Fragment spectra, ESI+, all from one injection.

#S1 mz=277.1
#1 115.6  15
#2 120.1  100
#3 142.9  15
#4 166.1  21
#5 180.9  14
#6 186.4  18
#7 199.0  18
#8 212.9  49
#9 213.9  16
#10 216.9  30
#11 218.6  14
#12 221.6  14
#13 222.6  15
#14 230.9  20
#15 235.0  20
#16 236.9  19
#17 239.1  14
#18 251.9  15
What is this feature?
Ion formula C14H17N2O4+; adduct and structure open. A better scan would help confirm this. Retention time: 3.2 min.

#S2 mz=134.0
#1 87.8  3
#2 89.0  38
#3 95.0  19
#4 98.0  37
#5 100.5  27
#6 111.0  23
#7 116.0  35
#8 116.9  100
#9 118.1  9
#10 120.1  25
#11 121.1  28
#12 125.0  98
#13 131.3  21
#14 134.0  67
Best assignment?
Likely inorganic or metal-containing ion. A better scan would help confirm this. Retention time: 3.2 min.

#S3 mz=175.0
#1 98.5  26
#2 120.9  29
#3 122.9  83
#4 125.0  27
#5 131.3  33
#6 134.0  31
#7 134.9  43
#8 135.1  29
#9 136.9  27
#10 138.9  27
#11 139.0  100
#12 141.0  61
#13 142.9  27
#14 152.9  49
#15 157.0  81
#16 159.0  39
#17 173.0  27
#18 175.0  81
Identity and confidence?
Ion formula probably C2H7O5S2+. A better scan would help confirm this. Retention time: 3.3 min.

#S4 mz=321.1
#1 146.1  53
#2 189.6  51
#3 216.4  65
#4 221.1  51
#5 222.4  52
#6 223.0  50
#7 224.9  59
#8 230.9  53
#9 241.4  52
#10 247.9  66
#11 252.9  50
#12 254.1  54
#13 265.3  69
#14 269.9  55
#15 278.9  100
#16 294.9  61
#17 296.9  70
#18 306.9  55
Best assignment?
Ion formula probably C15H22NaO6+. This ion alone may not settle the call. Retention time: 3.5 min.

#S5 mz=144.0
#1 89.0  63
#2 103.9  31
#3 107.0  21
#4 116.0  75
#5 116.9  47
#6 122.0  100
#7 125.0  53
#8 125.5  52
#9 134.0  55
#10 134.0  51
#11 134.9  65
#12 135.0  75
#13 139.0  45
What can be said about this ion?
Likely inorganic or metal-containing ion. A better scan would help confirm this. Retention time: 3.8 min.

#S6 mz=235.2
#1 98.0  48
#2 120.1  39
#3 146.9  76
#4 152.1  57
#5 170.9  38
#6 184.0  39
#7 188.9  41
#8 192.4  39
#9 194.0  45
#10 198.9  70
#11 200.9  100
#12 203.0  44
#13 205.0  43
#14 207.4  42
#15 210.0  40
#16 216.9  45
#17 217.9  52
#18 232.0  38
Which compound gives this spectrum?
Ion formula probably C14H23N2O+. This spectrum alone may not be enough to confirm it. Retention time: 4.1 min.

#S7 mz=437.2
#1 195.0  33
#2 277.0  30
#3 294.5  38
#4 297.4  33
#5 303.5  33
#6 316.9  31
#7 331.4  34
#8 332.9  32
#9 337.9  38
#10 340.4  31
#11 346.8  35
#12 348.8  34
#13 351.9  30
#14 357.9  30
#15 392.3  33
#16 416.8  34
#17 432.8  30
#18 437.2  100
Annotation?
Ion formula probably C24H30NaO6+. This ion alone may not settle the call. Retention time: 5.3 min.

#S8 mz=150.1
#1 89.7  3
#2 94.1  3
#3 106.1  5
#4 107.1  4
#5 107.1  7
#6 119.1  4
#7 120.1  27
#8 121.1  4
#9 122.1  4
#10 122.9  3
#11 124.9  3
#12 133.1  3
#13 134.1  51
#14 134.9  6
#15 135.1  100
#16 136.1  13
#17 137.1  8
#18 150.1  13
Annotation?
Ion formula C10H16N+; adduct and structure open. Likely class: Pyridines and derivatives. A better scan would help confirm this. Retention time: 5.5 min.

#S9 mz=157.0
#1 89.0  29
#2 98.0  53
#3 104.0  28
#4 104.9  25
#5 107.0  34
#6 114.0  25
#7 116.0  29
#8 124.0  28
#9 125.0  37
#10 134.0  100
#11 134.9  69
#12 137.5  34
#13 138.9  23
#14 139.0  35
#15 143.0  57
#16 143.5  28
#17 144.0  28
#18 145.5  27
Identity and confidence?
Ion formula probably C2H5O4S2+. This ion alone may not settle the call. Retention time: 5.8 min.

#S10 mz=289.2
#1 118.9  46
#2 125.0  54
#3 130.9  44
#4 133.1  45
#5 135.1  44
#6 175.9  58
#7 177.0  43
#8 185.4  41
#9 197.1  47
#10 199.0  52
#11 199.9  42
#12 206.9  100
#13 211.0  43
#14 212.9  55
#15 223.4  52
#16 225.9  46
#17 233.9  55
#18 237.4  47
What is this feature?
Ion formula probably C12H27NaO4P+. This ion alone may not settle the call. Retention time: 6.1 min.

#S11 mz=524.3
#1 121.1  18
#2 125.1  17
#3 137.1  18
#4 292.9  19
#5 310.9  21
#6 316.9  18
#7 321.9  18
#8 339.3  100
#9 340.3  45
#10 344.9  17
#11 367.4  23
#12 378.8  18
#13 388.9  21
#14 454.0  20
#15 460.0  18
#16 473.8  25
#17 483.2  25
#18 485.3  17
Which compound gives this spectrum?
Ion formula probably C24H47NO9P+. A better scan would help confirm this. Retention time: 6.2 min.

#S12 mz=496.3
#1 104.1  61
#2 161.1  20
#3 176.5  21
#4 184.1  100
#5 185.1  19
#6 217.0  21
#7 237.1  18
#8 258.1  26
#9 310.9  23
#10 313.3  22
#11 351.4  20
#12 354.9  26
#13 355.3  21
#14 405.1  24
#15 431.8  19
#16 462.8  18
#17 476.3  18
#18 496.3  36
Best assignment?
Ion formula C24H51NO7P+; adduct and structure open. A better scan would help confirm this. Retention time: 6.3 min.

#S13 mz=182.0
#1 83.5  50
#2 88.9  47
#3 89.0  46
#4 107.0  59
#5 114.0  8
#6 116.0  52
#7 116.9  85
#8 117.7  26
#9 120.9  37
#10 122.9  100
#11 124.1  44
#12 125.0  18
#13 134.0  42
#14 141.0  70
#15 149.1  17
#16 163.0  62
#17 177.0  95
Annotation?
Ion formula probably C4H9NOPS2+. This ion alone may not settle the call. Retention time: 6.9 min.

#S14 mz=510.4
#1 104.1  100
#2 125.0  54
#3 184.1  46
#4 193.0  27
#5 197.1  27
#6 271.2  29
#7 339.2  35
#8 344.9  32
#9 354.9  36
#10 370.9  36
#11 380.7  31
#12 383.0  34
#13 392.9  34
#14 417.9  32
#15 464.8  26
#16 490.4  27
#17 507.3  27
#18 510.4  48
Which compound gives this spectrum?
Ion formula C26H57NO6P+; adduct and structure open. A better scan would help confirm this. Retention time: 7.1 min.

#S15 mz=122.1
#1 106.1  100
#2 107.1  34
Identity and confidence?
Ion formula probably C8H12N+. A better scan would help confirm this. Retention time: 7.3 min.

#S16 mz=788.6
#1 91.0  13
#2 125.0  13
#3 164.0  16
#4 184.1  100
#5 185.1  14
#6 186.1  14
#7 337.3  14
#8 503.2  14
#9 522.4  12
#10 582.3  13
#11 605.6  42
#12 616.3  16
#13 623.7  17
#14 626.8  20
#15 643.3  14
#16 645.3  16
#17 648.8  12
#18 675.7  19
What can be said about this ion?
Ion formula C44H87NO8P+; adduct and structure open. A better scan would help confirm this. Retention time: 7.5 min.

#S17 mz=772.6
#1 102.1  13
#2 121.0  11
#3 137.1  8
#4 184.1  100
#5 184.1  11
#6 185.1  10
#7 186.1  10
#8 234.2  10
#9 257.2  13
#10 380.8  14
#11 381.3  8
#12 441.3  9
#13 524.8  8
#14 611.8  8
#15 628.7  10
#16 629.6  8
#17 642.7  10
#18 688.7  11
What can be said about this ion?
A weak lead: PC O-36:3, C44H84NO7P, [M+H]+. The selected precursor is its M+2 isotope peak. Retention time: 7.6 min.

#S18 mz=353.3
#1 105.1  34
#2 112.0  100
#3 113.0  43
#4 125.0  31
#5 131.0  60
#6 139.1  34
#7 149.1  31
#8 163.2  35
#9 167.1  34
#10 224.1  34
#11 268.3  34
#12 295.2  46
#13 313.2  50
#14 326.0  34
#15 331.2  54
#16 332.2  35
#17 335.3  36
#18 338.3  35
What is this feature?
Ion formula probably C19H38NaO4+. This ion alone may not settle the call. Retention time: 7.7 min.

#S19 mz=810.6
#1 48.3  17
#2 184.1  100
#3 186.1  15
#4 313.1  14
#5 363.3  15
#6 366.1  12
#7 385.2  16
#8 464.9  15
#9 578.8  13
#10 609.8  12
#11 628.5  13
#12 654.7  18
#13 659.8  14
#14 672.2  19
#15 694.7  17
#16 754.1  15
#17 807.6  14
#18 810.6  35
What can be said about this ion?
Ion formula C44H86NNaO8P+; adduct and structure open. This ion alone may not settle the call. Retention time: 7.7 min.

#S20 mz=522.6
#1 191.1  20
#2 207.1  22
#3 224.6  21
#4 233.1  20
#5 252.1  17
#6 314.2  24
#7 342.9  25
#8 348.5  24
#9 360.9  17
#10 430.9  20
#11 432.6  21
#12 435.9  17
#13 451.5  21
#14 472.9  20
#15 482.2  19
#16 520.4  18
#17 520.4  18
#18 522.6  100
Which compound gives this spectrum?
Ion formula probably C36H76N+. A better scan would help confirm this. Retention time: 7.9 min.

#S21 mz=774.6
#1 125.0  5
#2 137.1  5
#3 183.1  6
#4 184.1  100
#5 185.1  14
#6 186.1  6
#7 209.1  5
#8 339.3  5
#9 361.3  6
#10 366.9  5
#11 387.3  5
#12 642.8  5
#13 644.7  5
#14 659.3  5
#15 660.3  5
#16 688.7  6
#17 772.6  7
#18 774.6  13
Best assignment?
Probably PC O-36:1, C44H88NO7P, as [M+H]+. A better scan would help confirm this. Retention time: 8.1 min.

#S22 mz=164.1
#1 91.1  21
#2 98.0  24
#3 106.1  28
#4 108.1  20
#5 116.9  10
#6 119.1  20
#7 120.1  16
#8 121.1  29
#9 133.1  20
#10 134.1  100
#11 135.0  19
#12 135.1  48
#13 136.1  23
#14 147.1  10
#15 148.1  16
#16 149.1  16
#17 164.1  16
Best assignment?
Ion formula probably C11H18N+. A better scan would help confirm this. Retention time: 8.1 min.

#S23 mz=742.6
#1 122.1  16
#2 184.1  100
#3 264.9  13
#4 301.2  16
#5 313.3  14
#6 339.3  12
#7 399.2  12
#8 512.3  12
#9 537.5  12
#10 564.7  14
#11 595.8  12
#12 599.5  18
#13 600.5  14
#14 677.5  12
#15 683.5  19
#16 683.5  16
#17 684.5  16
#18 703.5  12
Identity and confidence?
Ion formula C40H82NNaO7P+; adduct and structure open. This ion alone may not settle the call. Retention time: 8.2 min.

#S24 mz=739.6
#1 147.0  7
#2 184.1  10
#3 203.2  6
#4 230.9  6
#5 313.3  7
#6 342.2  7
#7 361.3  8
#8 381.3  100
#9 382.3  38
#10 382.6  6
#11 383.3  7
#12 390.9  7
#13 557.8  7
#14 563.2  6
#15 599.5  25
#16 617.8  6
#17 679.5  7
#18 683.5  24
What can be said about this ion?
Ion formula C42H84NaO8+; adduct and structure open. A better scan would help confirm this. Retention time: 8.3 min.

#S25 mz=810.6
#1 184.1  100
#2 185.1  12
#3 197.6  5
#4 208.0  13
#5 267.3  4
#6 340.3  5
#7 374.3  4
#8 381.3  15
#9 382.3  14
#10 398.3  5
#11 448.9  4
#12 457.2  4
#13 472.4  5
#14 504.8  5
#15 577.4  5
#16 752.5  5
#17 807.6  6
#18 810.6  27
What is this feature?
A weak lead: PC 38:4, C46H84NO8P, [M+H]+. A better scan would help confirm this. Retention time: 8.4 min.

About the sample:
Organism or sample type: Homo sapiens
Mass spectrometer: maXis
Preparation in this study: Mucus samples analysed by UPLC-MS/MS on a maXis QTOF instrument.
Sample metadata: material: lung mucus (sputum)
Project: CF sinusitis samples
Accession: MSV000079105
